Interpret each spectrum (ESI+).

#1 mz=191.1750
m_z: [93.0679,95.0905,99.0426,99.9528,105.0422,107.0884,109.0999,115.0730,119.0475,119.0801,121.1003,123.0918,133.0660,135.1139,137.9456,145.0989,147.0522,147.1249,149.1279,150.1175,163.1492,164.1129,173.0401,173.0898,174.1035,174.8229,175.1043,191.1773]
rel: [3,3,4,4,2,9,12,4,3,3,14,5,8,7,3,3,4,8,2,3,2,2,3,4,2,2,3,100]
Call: Mass differences fit C3H6 to 149.1279. By mass alone: 147.1249 C5H15N4O+. Elutes at 1162 s.

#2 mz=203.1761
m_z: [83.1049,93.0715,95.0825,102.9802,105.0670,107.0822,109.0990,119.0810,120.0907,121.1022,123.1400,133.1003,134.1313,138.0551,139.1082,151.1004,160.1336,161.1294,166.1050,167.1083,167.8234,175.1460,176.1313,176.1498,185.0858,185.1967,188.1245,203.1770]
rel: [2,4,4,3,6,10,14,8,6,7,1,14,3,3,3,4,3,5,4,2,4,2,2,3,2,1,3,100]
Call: Mass differences fit C2H4 to 175.1460, C3H6 to 161.1294. Candidate ion formulas, none certain: C10H23N2O2+ (score 0.11, explains 55%). Elutes at 1144 s.

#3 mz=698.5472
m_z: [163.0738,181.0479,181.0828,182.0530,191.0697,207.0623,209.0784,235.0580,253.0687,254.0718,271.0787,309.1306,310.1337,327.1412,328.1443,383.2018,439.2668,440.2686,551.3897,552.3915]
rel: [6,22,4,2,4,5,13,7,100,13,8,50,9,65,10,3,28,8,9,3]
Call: C40H76NO8+; most likely C40H72O8 as [M+NH4]+. No structure assigned. This scan alone may not settle the call. Elutes at 1130 s.
Peak formulas, by exact mass: 309.1306 C16H21O6+ | 271.0787 C12H15O7+ | 253.0687 C12H13O6+ | 235.0580 C12H11O5+ | 209.0784 C11H13O4+ | 207.0623 C11H11O4+ | 181.0479 C9H9O4+ | 163.0738 C10H11O2+

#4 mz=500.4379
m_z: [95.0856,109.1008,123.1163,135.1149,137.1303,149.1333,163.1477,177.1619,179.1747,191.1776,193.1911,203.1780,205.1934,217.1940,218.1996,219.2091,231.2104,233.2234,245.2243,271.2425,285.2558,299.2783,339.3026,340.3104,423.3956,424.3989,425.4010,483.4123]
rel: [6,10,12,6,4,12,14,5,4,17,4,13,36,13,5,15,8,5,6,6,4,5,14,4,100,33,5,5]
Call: By mass alone: 149.1333 C11H17+. Candidate ion formulas, none certain: C28H58N3O4+ (score 0.10, explains 100%). Elutes at 1174 s.

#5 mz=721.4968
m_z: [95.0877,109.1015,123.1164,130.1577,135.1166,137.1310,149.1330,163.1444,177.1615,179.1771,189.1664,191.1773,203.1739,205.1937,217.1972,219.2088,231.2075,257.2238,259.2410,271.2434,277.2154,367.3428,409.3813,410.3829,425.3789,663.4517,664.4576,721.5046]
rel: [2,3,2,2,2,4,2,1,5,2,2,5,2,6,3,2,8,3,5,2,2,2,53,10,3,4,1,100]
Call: Candidate ion formulas, none certain: C40H69N2O9+ (score 0.13, explains 97%). Elutes at 1154 s.

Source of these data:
Sample origin: Euphorbia lathyris
Instrument: Maxis II q-TOF
Preparation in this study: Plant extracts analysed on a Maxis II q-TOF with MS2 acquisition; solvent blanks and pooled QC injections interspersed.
Material: stem
Project: Various plant parts
Keywords: Euphorbia, LC-MS
